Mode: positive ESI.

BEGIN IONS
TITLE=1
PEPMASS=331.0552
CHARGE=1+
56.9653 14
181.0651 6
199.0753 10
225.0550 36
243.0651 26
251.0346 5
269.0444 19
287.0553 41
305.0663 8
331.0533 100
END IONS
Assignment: No confident match or formula. Observed at 0.3 min.

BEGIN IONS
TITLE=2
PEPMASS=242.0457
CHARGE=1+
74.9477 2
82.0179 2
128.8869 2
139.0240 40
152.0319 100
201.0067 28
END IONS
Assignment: Likely formula C8H13NO4S ([M+Na]+, ion C8H13NNaO4S+). Likely class: Carboxylic acids and derivatives. Observed at 0.4 min.
Fragment ions: m/z 152.0319 C5H7NNaO3+
Possible structures for C8H13NO4S [M+Na]+ (probability): N-acetylalliin, C=CCS(=O)CC(NC(C)=O)C(=O)O: 12%; not listed: 88%

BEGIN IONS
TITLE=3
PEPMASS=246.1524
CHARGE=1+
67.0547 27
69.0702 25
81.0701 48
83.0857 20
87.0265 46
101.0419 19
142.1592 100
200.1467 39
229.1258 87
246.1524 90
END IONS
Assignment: [M+H]+ of C12H23NO2S, probably 2-octyl-1,3-thiazolidine-4-carboxylic acid, CCCCCCCCC1NC(C(=O)O)CS1. Likely class: Carboxylic acids and derivatives. Observed at 3.7 min.
Fragment ions: m/z 246.1524 C12H24NO2S+ (precursor); m/z 229.1258 C12H21O2S+; m/z 200.1467 C11H22NS+; m/z 142.1592 C9H20N+; m/z 101.0419 C5H9S+; m/z 87.0265 C4H7S+; m/z 83.0857 C6H11+; m/z 81.0701 C6H9+; m/z 69.0702 C5H9+; m/z 67.0547 C5H7+
Possible structures for C12H23NO2S [M+H]+ (probability): 2-octyl-1,3-thiazolidine-4-carboxylic acid, CCCCCCCCC1NC(C(=O)O)CS1: 70%; not listed: 30%

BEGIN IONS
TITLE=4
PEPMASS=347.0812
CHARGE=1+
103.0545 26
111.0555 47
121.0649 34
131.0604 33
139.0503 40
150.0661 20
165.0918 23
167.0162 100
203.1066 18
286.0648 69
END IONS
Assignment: Likely formula C15H14N4O4S ([M+H]+, ion C15H15N4O4S+). Observed at 3.9 min.
Fragment ions: m/z 286.0648 C14H12N3O2S+; m/z 203.1066 C13H15O2+; m/z 167.0162 C8H7O2S+; m/z 150.0661 C7H8N3O+; m/z 139.0503 C6H7N2O2+; m/z 131.0604 C8H7N2+; m/z 121.0649 C8H9O+; m/z 111.0555 C5H7N2O+; m/z 103.0545 C8H7+

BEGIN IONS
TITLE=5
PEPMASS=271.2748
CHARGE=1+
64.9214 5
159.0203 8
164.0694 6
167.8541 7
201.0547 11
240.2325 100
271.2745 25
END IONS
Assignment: Best ion formula, uncertain: C16H35N2O+. Observed at 4.1 min.
Fragment ions: m/z 271.2745 C16H35N2O+ (precursor); m/z 240.2325 C15H30NO+
Possible structures for C16H34N2O [M+H]+ (probability): N-[3-(methylamino)propyl]dodecanamide, CCCCCCCCCCCC(=O)NCCCNC: 22%; not listed: 78%

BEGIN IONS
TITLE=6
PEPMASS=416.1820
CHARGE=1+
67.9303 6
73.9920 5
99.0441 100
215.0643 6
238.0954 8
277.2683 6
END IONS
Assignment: Best ion formula, uncertain: C21H26N3O6+. Observed at 4.4 min.
Fragment ions: m/z 99.0441 C5H7O2+

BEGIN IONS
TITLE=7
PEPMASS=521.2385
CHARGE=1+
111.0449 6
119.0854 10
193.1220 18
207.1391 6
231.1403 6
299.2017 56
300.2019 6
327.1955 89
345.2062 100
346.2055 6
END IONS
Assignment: [M+H]+ of C27H36O10; a weak lead is CCCCCc1cc(O)c2c(c1)OC(C)(C)C1CCC(C(=O)OC3OC(C(=O)O)C(O)C(O)C3O)=CC21 or something close to it. Observed at 4.6 min.
Fragment ions: m/z 345.2062 C21H29O4+; m/z 327.1955 C21H27O3+; m/z 299.2017 C20H27O2+; m/z 193.1220 C12H17O2+; m/z 119.0854 C9H11+; m/z 111.0449 C6H7O2+
Possible structures for C27H36O10 [M+H]+ (probability): CCCCCc1cc(O)c2c(c1)OC(C)(C)C1CCC(C(=O)OC3OC(C(=O)O)C(O)C(O)C3O)=CC21: 42%; CCCCCc1cc(OC2OC(C(=O)O)C(O)C(O)C2O)c2c(c1)OC(C)(C)C1CCC(C(=O)O)=CC21: 5%; not listed: 53%

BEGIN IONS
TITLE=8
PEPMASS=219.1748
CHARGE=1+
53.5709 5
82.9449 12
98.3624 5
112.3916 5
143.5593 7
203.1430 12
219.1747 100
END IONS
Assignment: Composition C15H23O+; not identified further. A better scan would help confirm this. Observed at 4.6 min.

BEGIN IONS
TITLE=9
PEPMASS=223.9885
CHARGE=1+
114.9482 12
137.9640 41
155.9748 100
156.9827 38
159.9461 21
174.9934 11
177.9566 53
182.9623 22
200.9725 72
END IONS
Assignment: Likely inorganic or metal-containing ion. Observed at 7.0 min.

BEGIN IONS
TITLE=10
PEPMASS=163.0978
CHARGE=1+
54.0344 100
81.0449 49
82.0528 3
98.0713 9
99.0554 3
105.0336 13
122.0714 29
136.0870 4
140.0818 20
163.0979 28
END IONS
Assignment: Likely formula C8H10N4 ([M+H]+, ion C8H11N4+). Observed at 10.1 min.
Fragment ions: m/z 163.0979 C8H11N4+ (precursor); m/z 122.0714 C6H8N3+; m/z 98.0713 C4H8N3+; m/z 81.0449 C4H5N2+; m/z 54.0344 C3H4N+

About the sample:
Source: Homo sapiens
Mass spectrometer: Q Exactive
Material: plasma
Clinical group: osteoarthritis
Data set: 05122022 Osteoarthritis plasma
